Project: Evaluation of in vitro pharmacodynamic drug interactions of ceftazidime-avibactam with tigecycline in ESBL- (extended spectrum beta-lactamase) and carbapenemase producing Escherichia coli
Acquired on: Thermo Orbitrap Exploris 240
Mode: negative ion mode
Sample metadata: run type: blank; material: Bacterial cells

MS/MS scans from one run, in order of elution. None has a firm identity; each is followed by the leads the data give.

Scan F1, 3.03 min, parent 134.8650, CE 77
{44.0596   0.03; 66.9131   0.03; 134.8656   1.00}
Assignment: Likely inorganic or metal-containing ion. A better scan would help confirm this. (p = 0.75) The spectrum may be mixed.

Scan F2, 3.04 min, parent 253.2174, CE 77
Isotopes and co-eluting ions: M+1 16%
{75.0259   0.04; 93.1272   0.04; 209.1545   0.12 C13H21O2- loss of C3H8; 253.2175   1.00 precursor}
Assignment: C16H29O2-; most likely C16H30O2 as [M-H]-. No structure assigned. (p = 0.73)

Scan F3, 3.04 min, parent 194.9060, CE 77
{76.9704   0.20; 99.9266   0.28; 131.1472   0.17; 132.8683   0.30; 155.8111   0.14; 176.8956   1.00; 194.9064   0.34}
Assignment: Likely inorganic or metal-containing ion. (p = 0.80)

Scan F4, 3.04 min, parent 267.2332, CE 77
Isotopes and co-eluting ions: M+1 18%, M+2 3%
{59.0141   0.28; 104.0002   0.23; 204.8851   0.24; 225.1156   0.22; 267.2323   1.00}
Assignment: Tentative composition C17H31O2-. A better scan would help confirm this.

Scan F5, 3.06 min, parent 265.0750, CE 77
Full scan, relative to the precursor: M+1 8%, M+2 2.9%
{59.0139   1.00 C2H3O2-; 75.8928   0.10; 85.0294   0.10 C4H5O2-; 96.9599   0.10 HO4S-; 102.9139   0.10; 203.9806   0.11}
Assignment: C10H17O6S-; most likely C10H18O6S as [M-H]-. No structure assigned. A better scan would help confirm this. (p = 0.74)

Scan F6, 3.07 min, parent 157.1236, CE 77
{59.0139   1.00 C2H3O2- loss of C7H14; 112.9237   0.13; 154.9699   0.10; 157.1241   0.43 precursor}
Assignment: Tentative composition C9H17O2-. (p = 0.89) The spectrum may be mixed.
Ranked candidates for C9H18O2 [M-H]-: Heptyl acetate, CCCCCCCOC(C)=O (0.25) | something else (0.75)

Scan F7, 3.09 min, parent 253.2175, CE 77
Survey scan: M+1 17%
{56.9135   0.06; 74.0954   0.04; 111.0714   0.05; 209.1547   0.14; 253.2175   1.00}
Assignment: Tentative composition C16H29O2-.

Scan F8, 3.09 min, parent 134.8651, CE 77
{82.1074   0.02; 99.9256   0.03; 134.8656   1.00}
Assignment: Likely inorganic or metal-containing ion. A better scan would help confirm this. (p = 0.78) The spectrum may be mixed.

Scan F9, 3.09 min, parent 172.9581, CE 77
{57.0003   0.18; 76.9704   0.24 CHO2S- loss of CH4O3S; 154.9477   1.00 C2H3O4S2- loss of H2O}
Assignment: Tentative composition C2H5O5S2-. (p = 0.80) The spectrum may be mixed.

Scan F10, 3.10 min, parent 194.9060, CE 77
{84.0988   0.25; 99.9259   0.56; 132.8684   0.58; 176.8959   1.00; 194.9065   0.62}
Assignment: Likely inorganic or metal-containing ion. A better scan would help confirm this. (p = 0.78)

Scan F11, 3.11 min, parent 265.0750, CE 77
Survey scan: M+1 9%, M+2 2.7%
{59.0139   1.00 C2H3O2-; 96.9602   0.12 HO4S-; 129.8849   0.09; 249.7163   0.10}
Assignment: Tentative composition C10H17O6S-. (p = 0.83)

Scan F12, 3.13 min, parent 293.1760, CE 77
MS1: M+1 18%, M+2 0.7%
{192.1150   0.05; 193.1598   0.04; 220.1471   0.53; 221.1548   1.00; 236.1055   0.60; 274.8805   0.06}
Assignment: Tentative formulas, best first: C17H25O4- (score 0.86, explains 92%). If C17H25O4-: assigned ions: 221.1548 C14H21O2-, 193.1598 C13H21O-. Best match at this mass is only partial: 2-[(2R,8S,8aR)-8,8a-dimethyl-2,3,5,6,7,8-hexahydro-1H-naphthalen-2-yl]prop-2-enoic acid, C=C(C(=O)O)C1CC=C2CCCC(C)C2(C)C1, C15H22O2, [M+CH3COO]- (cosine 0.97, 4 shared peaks).

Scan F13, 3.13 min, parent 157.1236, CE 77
{44.9768   0.09; 59.0139   1.00 C2H3O2- loss of C7H14; 112.9224   0.12; 157.1244   0.26 precursor}
Assignment: Tentative composition C9H17O2-. (p = 0.84) The spectrum may be mixed.
Ranked candidates for C9H18O2 [M-H]-: Heptyl acetate, CCCCCCCOC(C)=O (0.25) | something else (0.75)

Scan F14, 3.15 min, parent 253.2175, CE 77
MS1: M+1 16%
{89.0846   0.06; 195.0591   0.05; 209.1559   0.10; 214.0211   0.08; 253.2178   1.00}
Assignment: The ion is C16H29O2-. A better scan would help confirm this.

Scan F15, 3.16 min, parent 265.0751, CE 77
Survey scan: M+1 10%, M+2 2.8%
{59.0139   1.00 C2H3O2-; 96.9602   0.11 HO4S-; 117.9296   0.08; 146.0735   0.10}
Assignment: Tentative composition C10H17O6S-. (p = 0.85)

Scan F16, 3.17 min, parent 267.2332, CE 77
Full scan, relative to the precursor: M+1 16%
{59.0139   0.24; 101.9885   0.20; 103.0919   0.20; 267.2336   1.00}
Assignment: The ion is C17H31O2-. A better scan would help confirm this.

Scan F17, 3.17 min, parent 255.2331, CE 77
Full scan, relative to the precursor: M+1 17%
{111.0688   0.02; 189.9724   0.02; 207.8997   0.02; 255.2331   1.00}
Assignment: The ion is C16H31O2-. A better scan would help confirm this.

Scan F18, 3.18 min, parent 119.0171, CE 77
{59.9674   0.10; 60.9752   0.16 CHOS- loss of C3H6O; 76.9702   0.83 CHO2S- loss of C3H6; 102.9938   0.09; 119.0172   1.00 precursor}
Assignment: Tentative composition C4H7O2S-. Class: Sulfonyls. (p = 0.51)

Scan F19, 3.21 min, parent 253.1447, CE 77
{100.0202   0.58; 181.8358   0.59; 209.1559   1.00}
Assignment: The ion is C14H21O4-. A better scan would help confirm this. The spectrum may be mixed.

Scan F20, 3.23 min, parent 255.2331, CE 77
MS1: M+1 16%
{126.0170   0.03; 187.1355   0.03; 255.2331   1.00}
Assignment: The ion is C16H31O2-. A better scan would help confirm this.

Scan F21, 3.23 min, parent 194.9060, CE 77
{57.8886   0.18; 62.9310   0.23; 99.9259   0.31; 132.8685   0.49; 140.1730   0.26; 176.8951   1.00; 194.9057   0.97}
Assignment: Likely inorganic or metal-containing ion. A better scan would help confirm this. (p = 0.78)

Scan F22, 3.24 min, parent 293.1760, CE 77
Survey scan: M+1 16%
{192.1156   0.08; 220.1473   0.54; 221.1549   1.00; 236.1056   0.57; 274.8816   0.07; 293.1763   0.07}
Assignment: Tentative formulas, best first: C17H25O4- (score 0.78, explains 91%). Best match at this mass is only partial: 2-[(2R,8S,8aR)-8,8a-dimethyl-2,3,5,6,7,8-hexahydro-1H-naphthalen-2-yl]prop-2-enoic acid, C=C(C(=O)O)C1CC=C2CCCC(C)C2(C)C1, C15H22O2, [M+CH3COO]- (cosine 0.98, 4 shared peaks).

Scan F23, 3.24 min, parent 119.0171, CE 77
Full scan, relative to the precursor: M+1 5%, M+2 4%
{59.9673   0.08; 60.9753   0.19 CHOS- loss of C3H6O; 76.9701   0.60 CHO2S- loss of C3H6; 119.0172   1.00 precursor}
Assignment: Tentative composition C4H7O2S-. (p = 0.51)

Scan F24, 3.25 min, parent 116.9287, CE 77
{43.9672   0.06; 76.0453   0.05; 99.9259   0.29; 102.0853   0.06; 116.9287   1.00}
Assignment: Likely inorganic or metal-containing ion. (p = 0.65)

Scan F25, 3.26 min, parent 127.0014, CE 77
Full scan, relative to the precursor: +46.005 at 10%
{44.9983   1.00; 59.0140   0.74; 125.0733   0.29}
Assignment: Reads as salt cluster ion (C3H4O4Na-). (p = 0.96)

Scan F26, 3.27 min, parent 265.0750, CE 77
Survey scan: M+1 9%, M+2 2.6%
{59.0140   1.00 C2H3O2-; 96.9606   0.17 HO4S-; 156.0732   0.08}
Assignment: Tentative composition C10H17O6S-. (p = 0.88)

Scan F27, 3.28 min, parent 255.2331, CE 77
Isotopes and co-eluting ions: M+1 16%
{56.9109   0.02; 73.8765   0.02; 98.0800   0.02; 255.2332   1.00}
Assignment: The ion is C16H31O2-. A better scan would help confirm this.

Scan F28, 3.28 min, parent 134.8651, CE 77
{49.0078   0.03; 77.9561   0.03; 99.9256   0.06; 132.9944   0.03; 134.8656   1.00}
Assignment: Likely inorganic or metal-containing ion. A better scan would help confirm this. (p = 0.78) The spectrum may be mixed.

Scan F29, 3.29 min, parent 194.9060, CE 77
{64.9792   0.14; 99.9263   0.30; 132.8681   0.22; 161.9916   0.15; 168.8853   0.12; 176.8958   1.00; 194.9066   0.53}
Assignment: Likely inorganic or metal-containing ion. A better scan would help confirm this. (p = 0.78)
